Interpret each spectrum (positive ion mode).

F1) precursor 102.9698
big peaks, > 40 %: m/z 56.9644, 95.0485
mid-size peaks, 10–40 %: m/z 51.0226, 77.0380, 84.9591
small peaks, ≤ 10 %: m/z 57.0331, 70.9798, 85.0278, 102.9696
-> Reads as calcium adduct ion (CaCH3O3+). A better scan would help confirm this. Confidence 0.89. RT 5.3 min.

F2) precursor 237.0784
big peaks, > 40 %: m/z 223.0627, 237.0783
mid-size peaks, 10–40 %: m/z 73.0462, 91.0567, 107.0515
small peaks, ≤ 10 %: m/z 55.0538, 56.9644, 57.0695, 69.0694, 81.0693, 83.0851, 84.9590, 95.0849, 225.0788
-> Reads as siloxane background ion. Confidence 0.95. RT 5.3 min.

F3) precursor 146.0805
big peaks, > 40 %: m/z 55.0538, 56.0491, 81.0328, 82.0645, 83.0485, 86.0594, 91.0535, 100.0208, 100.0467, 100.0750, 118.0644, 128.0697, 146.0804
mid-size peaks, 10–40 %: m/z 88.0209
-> Precursor loses H2O to 128.0697, CH2O2 to 100.0750, C2H4O2 to 86.0594, CH2O2 + H2O to 82.0645. Peaks explained: 100.0750 C5H10NO+, 82.0645 C5H8N+, 81.0328 C5H5O+. Best ion formula, uncertain: C6H12NO3+. Confidence 0.51. RT 5.3 min.

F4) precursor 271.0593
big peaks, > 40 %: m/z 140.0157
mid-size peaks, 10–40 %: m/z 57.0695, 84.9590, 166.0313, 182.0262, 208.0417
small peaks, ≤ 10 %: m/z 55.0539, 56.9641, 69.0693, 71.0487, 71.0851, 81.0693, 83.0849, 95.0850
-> Fragments with one fitting formula: 69.0693 C5H9+, 57.0695 C4H9+, 55.0539 C4H7+. No confident formula. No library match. RT 5.3 min.

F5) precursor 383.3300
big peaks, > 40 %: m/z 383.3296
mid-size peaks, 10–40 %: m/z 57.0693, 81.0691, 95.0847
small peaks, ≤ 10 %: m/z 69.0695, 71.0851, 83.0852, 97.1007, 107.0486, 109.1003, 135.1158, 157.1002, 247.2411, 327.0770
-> Fragments: 247.2411 C18H31+, 157.1002 C12H13+, 109.1003 C8H13+, 95.0847 C7H11+, 81.0691 C6H9+, 57.0693 C4H9+. Tentatively 3,5-cholestadien-7-one, CC(C)CCCC(C)C1CCC2C3C(=O)C=C4C=CCCC4(C)C3CCC12C or a related isomer (C27H42O, [M+H]+). Confidence 0.51. RT 5.3 min.
Possible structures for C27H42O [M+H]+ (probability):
3,5-cholestadien-7-one, CC(C)CCCC(C)C1CCC2C3C(=O)C=C4C=CCCC4(C)C3CCC12C (41%)
CC(C)CCCC(C)C1CCC2C3=CC=C4CC(=O)CCC4(C)C3CCC21C (20%)
CC(C)CCCC(C)C1CCC2C3=CC(=O)C4CC=CCC4(C)C3CCC21C (6%)
none of these (33%)

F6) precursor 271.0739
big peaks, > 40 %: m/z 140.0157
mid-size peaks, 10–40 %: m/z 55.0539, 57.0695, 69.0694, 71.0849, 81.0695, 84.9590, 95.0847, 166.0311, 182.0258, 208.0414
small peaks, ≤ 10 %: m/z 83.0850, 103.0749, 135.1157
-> Main product ions: 208.0414 C10H10NO2S+, 182.0258 C8H8NO2S+, 140.0157 C6H6NOS+, 95.0847 C7H11+, 57.0695 C4H9+, 55.0539 C4H7+. Tentatively 3-(Cystein-S-yl)paracetamol, CC(=O)Nc1ccc(O)c(SCC(N)C(=O)O)c1 or a related isomer (C11H14N2O4S, [M+H]+). Class: Carboxylic acids and derivatives. Confidence 0.52. RT 5.3 min.
Possible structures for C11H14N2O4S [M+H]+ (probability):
3-(Cystein-S-yl)paracetamol, CC(=O)Nc1ccc(O)c(SCC(N)C(=O)O)c1 (42%)
CC(=O)Nc1ccc(O)cc1SCC(N)C(=O)O (6%)
none of these (52%)

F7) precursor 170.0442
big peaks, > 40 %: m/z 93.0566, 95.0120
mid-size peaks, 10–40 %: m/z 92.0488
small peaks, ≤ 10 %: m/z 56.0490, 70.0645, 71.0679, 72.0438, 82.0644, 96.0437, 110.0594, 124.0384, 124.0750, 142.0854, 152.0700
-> Precursor loses C2H5NO2 to 95.0120. Main product ions: 124.0384 C6H6NO2+, 95.0120 C5H3O2+, 92.0488 C6H6N+, 70.0645 C4H8N+. Likely N-(2-furoyl)glycine, O=C(O)CNC(=O)c1ccco1 (C7H7NO4, [M+H]+). Class: Carboxylic acids and derivatives. Confidence 0.72. RT 5.3 min.
Possible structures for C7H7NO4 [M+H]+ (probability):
N-(2-furoyl)glycine, O=C(O)CNC(=O)c1ccco1 (72%)
none of these (28%)

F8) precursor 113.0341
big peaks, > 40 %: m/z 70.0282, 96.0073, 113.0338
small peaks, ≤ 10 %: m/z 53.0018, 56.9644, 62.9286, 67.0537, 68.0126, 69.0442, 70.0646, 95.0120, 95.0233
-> Precursor loses NH3 to 96.0073, HNCO to 70.0282. Fragment formulas: 96.0073 C4H2NO2+, 70.0282 C3H4NO+. Tentatively Uracil, O=c1cc[nH]c(=O)[nH]1 (C4H4N2O2, [M+H]+). Confidence 0.61. RT 5.3 min.
Possible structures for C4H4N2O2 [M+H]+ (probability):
Uracil, O=c1cc[nH]c(=O)[nH]1 (61%)
none of these (39%)

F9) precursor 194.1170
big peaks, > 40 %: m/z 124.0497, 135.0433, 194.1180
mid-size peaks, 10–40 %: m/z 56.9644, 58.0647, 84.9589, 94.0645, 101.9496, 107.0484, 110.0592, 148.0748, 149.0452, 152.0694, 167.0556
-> Precursor loses C3H6 to 152.0694, C2H6O to 148.0748, C3H9N to 135.0433. Fragments: 135.0433 C8H7O2+, 94.0645 C6H8N+, 58.0647 C3H8N+. Likely formula C11H15NO2 ([M+H]+, ion C11H16NO2+). Confidence 0.77. RT 5.3 min.

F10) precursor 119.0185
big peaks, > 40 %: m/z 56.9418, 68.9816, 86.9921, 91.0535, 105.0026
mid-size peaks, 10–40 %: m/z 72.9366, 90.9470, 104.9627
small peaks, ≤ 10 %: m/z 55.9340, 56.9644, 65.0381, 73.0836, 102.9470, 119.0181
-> Reads as inorganic or metal-containing ion. Confidence 0.80. RT 5.3 min.

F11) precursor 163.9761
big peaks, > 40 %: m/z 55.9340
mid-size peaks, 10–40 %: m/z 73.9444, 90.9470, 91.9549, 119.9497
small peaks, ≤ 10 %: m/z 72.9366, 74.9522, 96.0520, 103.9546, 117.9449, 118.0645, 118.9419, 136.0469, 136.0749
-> Reads as inorganic or metal-containing ion. Confidence 0.80. RT 5.3 min.

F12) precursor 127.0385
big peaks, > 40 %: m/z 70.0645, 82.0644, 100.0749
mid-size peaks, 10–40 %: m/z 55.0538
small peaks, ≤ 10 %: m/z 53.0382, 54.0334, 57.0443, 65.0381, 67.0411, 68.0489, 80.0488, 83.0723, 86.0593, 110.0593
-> Fragments with one fitting formula: 55.0538 C4H7+. No confident formula. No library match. RT 5.4 min.

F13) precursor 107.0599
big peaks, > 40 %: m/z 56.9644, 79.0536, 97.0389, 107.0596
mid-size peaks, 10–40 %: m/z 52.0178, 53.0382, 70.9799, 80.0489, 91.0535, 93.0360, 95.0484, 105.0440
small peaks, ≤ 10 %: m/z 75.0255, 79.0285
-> Precursor loses HCN to 80.0489, C2H4 to 79.0285. The ion is C6H7N2+. A better scan would help confirm this. RT 5.4 min.

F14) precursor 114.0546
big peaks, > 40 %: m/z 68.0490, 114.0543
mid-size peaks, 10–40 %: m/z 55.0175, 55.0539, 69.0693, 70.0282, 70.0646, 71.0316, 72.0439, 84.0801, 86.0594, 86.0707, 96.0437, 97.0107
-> Precursor loses CO to 86.0594, C2H2O to 72.0439, CO2 to 70.0646, CH2O2 to 68.0490. Main product ions: 72.0439 C3H6NO+, 70.0646 C4H8N+, 68.0490 C4H6N+. Likely formula C5H7NO2 ([M+H]+, ion C5H8NO2+). Confidence 0.87. RT 5.4 min.

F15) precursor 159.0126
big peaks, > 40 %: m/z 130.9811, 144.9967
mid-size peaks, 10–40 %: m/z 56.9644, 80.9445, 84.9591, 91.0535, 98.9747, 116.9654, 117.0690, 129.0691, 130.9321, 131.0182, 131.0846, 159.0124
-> Precursor loses CO to 131.0182, C2H4 to 130.9811, C3H6 to 116.9654. No confident formula. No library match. RT 5.4 min.

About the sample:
Sample origin: Homo sapiens
Mass spectrometer: Orbitrap Fusion Lumos
Method: C18 HSS T3, positive mode
Extract: cold ethanol protein precipitation
Material: plasma (NIST RM 8231 suite)
Group: suite 1 material C
Study: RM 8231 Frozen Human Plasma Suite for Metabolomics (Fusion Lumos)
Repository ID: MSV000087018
